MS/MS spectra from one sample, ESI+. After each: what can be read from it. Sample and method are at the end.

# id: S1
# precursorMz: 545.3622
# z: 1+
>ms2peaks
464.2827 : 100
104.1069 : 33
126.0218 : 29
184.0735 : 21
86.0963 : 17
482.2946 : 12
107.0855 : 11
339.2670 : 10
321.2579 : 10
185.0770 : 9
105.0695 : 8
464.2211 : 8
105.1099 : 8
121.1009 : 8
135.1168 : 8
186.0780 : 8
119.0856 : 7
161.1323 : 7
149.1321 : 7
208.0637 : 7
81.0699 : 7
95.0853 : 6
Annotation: Best ion formula, uncertain: C28H53N2O6S+. This scan alone may not settle the call. Elutes at 420 s.
Structure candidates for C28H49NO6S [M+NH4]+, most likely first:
- CC(CCCCC(=O)NCCS(=O)(=O)O)C1CCC2C3C(O)CC4CC(O)CCC4(C)C3CCC12C: 11%
- Tauro-Obeticholic acid, CCC1C(O)C2C3CCC(C(C)CCC(=O)NCCS(=O)(=O)O)C3(C)CCC2C2(C)CCC(O)CC12: 11%
- CCOC1CCC2(C)C(C1)CC(O)C1C2CCC2(C)C(C(C)CCC(=O)NCCS(=O)(=O)O)CCC12: 4%
- COC1CCC2(C)C(C1)CC(OC)C1C2CCC2(C)C(C(C)CCC(=O)NCCS(=O)(=O)O)CCC12: 3%
- CCOS(=O)(=O)CCNC(=O)CCC(C)C1CCC2C3C(O)CC4CC(O)CCC4(C)C3CCC12C: 3%
- none of these: 68%
Peak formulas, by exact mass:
- 81.0699 C6H9+
- 86.0963 C5H12N+
- 95.0853 C7H11+
- 104.1069 C5H14NO+
- 105.0695 C8H9+
- 107.0855 C8H11+
- 119.0856 C9H11+
- 121.1009 C9H13+
- 126.0218 C2H8NO3S+
- 135.1168 C10H15+
- 149.1321 C11H17+
- 161.1323 C12H17+
- 184.0735 C9H12O4+•
- 208.0637 C7H14NO4S+
- 464.2827 C26H42NO4S+ (C2H11NO2 lost)
- 482.2946 C26H44NO5S+ (C2H9NO lost)

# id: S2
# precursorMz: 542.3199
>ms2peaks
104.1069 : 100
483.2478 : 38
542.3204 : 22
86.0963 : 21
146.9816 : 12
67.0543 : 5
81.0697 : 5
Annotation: Ion C26H50NNaO7P+, likely [M+Na]+ of C26H50NO7P; structure open. Class: Glycerophospholipids. Elutes at 440 s.
Peak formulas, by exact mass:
- 67.0543 C5H7+
- 81.0697 C6H9+
- 86.0963 C5H12N+
- 104.1069 C5H14NO+
- 146.9816 C2H5NaO4P+
- 483.2478 C23H41NaO7P+ (C3H9N lost)
- 542.3204 C26H50NNaO7P+ (precursor)

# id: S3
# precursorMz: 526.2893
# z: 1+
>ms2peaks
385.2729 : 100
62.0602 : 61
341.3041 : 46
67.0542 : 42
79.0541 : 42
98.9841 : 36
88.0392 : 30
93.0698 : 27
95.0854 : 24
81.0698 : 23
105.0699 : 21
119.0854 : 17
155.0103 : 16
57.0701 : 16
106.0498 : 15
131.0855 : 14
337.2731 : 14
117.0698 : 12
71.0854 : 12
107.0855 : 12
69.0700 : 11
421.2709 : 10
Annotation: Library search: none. Formula candidates: C25H46NNaO7P+ 0.10. Small ions: 131.0855 C10H11+, 119.0854 C9H11+, 117.0698 C9H9+, 107.0855 C8H11+, 106.0498 C3H8NO3+, 105.0699 C8H9+, 95.0854 C7H11+, 93.0698 C7H9+, 88.0392 C3H6NO2+, 81.0698 C6H9+, 79.0541 C6H7+, 71.0854 C5H11+, 69.0700 C5H9+, 67.0542 C5H7+, 62.0602 C2H8NO+, 57.0701 C4H9+. Elutes at 436 s.

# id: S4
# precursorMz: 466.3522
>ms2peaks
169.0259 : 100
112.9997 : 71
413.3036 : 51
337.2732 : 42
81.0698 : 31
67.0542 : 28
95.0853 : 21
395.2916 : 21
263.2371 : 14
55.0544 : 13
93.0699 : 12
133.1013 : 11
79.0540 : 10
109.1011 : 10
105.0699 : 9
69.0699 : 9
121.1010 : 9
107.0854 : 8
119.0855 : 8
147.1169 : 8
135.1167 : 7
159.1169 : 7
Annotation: Best ion formula, uncertain: C27H48NO5+. Elutes at 419 s.
Peak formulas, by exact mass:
- 55.0544 C4H7+
- 67.0542 C5H7+
- 69.0699 C5H9+
- 79.0540 C6H7+
- 81.0698 C6H9+
- 93.0699 C7H9+
- 95.0853 C7H11+
- 105.0699 C8H9+
- 107.0854 C8H11+
- 109.1011 C8H13+
- 119.0855 C9H11+
- 121.1010 C9H13+
- 133.1013 C10H13+
- 135.1167 C10H15+
- 147.1169 C11H15+
- 159.1169 C12H15+
- 263.2371 C18H31O+
- 337.2732 C21H37O3+
- 413.3036 C27H41O3+ (2 H2O + NH3 lost)

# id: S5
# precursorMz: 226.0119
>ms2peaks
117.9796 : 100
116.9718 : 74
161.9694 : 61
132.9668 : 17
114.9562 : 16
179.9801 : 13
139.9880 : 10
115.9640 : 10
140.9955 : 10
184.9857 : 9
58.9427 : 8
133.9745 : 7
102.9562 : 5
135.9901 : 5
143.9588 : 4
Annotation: Reads as inorganic or metal-containing ion. Elutes at 429 s.

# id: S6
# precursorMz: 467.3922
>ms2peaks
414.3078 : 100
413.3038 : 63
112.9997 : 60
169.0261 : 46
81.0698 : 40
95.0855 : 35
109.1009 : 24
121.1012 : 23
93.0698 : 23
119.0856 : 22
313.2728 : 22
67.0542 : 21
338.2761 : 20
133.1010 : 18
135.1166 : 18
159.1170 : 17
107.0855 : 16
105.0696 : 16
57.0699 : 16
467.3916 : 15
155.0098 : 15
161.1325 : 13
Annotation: Best ion formula, uncertain: C28H52NO4+. The selected precursor is its M+1 isotope peak. Elutes at 426 s.

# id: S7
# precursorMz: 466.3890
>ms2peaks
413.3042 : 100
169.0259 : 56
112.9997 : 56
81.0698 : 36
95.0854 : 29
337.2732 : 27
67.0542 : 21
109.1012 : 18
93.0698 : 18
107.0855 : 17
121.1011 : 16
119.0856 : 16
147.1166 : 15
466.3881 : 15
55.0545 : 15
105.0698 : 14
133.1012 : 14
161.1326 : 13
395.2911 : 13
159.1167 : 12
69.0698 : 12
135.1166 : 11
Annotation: Ion C28H52NO4+, likely [M+NH4]+ of C28H48O4; structure open. Class: Steroids and steroid derivatives. This scan alone may not settle the call. Elutes at 425 s.
Peak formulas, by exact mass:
- 55.0545 C4H7+
- 67.0542 C5H7+
- 69.0698 C5H9+
- 81.0698 C6H9+
- 93.0698 C7H9+
- 95.0854 C7H11+
- 105.0698 C8H9+
- 107.0855 C8H11+
- 109.1012 C8H13+
- 119.0856 C9H11+
- 121.1011 C9H13+
- 133.1012 C10H13+
- 135.1166 C10H15+
- 147.1166 C11H15+
- 159.1167 C12H15+
- 161.1326 C12H17+
- 337.2732 C21H37O3+
- 466.3881 C28H52NO4+ (precursor)

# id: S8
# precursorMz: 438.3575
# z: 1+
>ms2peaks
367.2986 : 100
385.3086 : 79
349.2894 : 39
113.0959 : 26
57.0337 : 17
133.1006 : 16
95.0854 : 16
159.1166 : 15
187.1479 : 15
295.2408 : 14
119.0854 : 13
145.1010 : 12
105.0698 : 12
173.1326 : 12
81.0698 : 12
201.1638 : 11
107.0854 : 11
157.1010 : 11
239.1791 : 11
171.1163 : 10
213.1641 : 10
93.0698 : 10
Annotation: Tentatively CCC(=O)CCC(C)C1CCC2C3C(O)CC4CC(O)CCC4(C)C3CC(O)C12C or a related isomer (C26H44O4, [M+NH4]+). Class: Steroids and steroid derivatives. Elutes at 425 s.
Structure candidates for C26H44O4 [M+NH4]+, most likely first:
- CCC(=O)CCC(C)C1CCC2C3C(O)CC4CC(O)CCC4(C)C3CC(O)C12C: 40%
- CC(C=O)CC(C)C1CCC2C3C(O)C(C)C4CC(O)CCC4(C)C3CC(O)C12C: 7%
- CC(=O)CCC(C)C1CCC2C3C(O)CC4(C)CC(O)CCC4(C)C3CC(O)C12C: 4%
- CCC(=O)CCC(C)C1CCC2C3CC(O)C4CC(O)CCC4(C)C3CC(O)C12C: 4%
- none of these: 45%
Peak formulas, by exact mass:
- 57.0337 C3H5O+
- 81.0698 C6H9+
- 93.0698 C7H9+
- 95.0854 C7H11+
- 105.0698 C8H9+
- 107.0854 C8H11+
- 113.0959 C7H13O+
- 119.0854 C9H11+
- 133.1006 C10H13+
- 145.1010 C11H13+
- 157.1010 C12H13+
- 159.1166 C12H15+
- 171.1163 C13H15+
- 173.1326 C13H17+
- 187.1479 C14H19+
- 201.1638 C15H21+
- 213.1641 C16H21+
- 239.1791 C18H23+
- 349.2894 C26H37+ (H11NO4 lost)
- 367.2986 C26H39O+ (H9NO3 lost)
- 385.3086 C26H41O2+ (2 H2O + NH3 lost)

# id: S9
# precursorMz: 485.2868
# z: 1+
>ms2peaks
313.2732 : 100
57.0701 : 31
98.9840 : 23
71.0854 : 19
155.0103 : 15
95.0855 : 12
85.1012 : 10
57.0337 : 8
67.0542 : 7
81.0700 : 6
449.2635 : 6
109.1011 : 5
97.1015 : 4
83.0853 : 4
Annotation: A weak lead: LPG 16:0, C22H45O9P, [M+H]+. Elutes at 439 s.
Peak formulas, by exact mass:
- 57.0337 C3H5O+
- 57.0701 C4H9+
- 67.0542 C5H7+
- 71.0854 C5H11+
- 81.0700 C6H9+
- 83.0853 C6H11+
- 85.1012 C6H13+
- 95.0855 C7H11+
- 97.1015 C7H13+
- 98.9840 H4O4P+
- 109.1011 C8H13+
- 155.0103 C3H8O5P+
- 313.2732 C19H37O3+

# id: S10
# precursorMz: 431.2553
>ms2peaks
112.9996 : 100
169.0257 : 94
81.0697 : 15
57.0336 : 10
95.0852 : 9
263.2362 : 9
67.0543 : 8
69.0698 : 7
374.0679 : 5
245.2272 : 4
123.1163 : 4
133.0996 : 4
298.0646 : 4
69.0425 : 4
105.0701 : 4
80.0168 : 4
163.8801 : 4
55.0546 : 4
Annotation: Tentatively Hyodeoxycholic acid, CC(CCC(=O)O)C1CCC2C3CC(O)C4CC(O)CCC4(C)C3CCC12C or a related isomer (C24H40O4, [M+K]+). This ion alone may not settle the call. Elutes at 414 s.
Peak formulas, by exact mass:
- 55.0546 C4H7+
- 57.0336 C3H5O+
- 67.0543 C5H7+
- 69.0698 C5H9+
- 81.0697 C6H9+
- 95.0852 C7H11+
- 105.0701 C8H9+
- 112.9996 C3H6KO2+
- 123.1163 C9H15+
- 169.0257 C6H10KO3+
- 263.2362 C18H31O+

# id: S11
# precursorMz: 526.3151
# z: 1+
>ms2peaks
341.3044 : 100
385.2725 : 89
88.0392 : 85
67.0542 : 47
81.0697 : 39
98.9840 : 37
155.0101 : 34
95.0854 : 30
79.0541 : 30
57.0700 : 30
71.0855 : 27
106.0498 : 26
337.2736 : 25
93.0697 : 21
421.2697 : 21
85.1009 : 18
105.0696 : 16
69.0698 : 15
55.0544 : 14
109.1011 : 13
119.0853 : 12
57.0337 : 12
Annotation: A weak lead: LPS 18:0, C24H48NO9P, [M+H]+. Elutes at 431 s.
Peak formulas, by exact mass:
- 55.0544 C4H7+
- 57.0337 C3H5O+
- 57.0700 C4H9+
- 67.0542 C5H7+
- 69.0698 C5H9+
- 71.0855 C5H11+
- 79.0541 C6H7+
- 81.0697 C6H9+
- 85.1009 C6H13+
- 88.0392 C3H6NO2+
- 93.0697 C7H9+
- 95.0854 C7H11+
- 98.9840 H4O4P+
- 105.0696 C8H9+
- 106.0498 C3H8NO3+
- 109.1011 C8H13+
- 119.0853 C9H11+
- 155.0101 C3H8O5P+
- 337.2736 C21H37O3+
- 341.3044 C21H41O3+
- 421.2697 C21H42O6P+

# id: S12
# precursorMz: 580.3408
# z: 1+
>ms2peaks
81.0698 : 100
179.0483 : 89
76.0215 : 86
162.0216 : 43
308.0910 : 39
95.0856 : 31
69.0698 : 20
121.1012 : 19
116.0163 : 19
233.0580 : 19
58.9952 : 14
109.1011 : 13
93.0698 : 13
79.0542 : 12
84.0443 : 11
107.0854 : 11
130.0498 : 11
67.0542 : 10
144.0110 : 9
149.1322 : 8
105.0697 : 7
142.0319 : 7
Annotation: Ion C30H50N3O6S+, likely [M+H]+ of C30H49N3O6S; structure open. Class: Carboxylic acids and derivatives. Elutes at 434 s.
Structure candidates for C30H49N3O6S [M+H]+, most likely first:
- CC(C)=CCCC(C)=CCCC(C)=CCCC(C)=CCSCC(NC(=O)CCC(N)C(=O)O)C(=O)NCC(=O)O: 47%
- CC(C)=CCCC(C)=CCCC(C)=CCCC(C)=CCNC(CCC(=O)NC(CS)C(=O)NCC(=O)O)C(=O)O: 14%
- none of these: 39%
Peak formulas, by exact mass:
- 58.9952 C2H3S+
- 67.0542 C5H7+
- 69.0698 C5H9+
- 76.0215 C2H6NS+
- 79.0542 C6H7+
- 81.0698 C6H9+
- 84.0443 C4H6NO+
- 93.0698 C7H9+
- 95.0856 C7H11+
- 105.0697 C8H9+
- 107.0854 C8H11+
- 109.1011 C8H13+
- 116.0163 C4H6NOS+
- 121.1012 C9H13+
- 130.0498 C5H8NO3+
- 142.0319 C6H8NOS+
- 144.0110 C5H6NO2S+
- 149.1322 C11H17+
- 162.0216 C5H8NO3S+

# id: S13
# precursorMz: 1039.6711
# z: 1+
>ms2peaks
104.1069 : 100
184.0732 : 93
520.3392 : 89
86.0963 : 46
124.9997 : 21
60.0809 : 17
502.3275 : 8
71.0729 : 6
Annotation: Best ion formula, uncertain: C52H101N2O14P2+. Class: Glycerophospholipids. Elutes at 441 s.
Peak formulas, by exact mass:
- 60.0809 C3H10N+
- 86.0963 C5H12N+
- 104.1069 C5H14NO+
- 124.9997 C2H6O4P+
- 184.0732 C5H15NO4P+
- 502.3275 C26H49NO6P+

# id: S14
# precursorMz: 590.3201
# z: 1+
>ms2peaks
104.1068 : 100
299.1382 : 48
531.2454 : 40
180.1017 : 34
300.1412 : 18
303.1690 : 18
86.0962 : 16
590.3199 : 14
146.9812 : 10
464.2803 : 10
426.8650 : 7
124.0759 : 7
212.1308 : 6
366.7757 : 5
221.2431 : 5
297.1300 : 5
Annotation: Likely the lipid LPC 22:6 (C30H50NO7P, [M+Na]+). This ion alone may not settle the call. Elutes at 438 s.
Peak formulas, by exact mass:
- 86.0962 C5H12N+
- 104.1068 C5H14NO+
- 124.0759 C7H10NO+
- 146.9812 C2H5NaO4P+
- 180.1017 C10H14NO2+
- 299.1382 C13H25NaO4P+
- 303.1690 C13H29NaO4P+
- 464.2803 C29H38NO4+
- 590.3199 C30H50NNaO7P+ (precursor)

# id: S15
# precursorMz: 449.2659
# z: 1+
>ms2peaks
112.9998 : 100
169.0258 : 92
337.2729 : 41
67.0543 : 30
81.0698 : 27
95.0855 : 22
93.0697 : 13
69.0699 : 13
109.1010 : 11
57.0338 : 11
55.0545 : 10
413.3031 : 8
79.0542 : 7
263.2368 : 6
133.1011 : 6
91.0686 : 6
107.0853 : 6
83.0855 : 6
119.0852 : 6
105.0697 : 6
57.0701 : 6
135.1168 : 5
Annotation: Tentatively CCCCCC=CCC=CCCCCCCCC(=O)OCC(O)COP(=O)(O)OC or a related isomer (C22H41O7P, [M+H]+). Elutes at 426 s.
Structure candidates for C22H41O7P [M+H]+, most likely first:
- CCCCCC=CCC=CCCCCCCCC(=O)OCC(O)COP(=O)(O)OC: 52%
- CCCCCC=CCC=CCCCCCCCC(=O)OC(CO)COP(=O)(O)OC (in silico): 4%
- none of these: 44%
Peak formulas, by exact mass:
- 55.0545 C4H7+
- 57.0338 C3H5O+
- 57.0701 C4H9+
- 67.0543 C5H7+
- 69.0699 C5H9+
- 79.0542 C6H7+
- 81.0698 C6H9+
- 83.0855 C6H11+
- 93.0697 C7H9+
- 95.0855 C7H11+
- 105.0697 C8H9+
- 107.0853 C8H11+
- 109.1010 C8H13+
- 112.9998 CH6O4P+
- 119.0852 C9H11+
- 133.1011 C10H13+
- 135.1168 C10H15+
- 169.0258 C4H10O5P+
- 263.2368 C18H31O+
- 337.2729 C21H37O3+

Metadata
Species: Mus musculus
MS platform: Q Exactive
Sample: extract: 70% methanol; material: gallbladder; genotype: wild type
Study: BAAT knockout mouse metabolome
Repository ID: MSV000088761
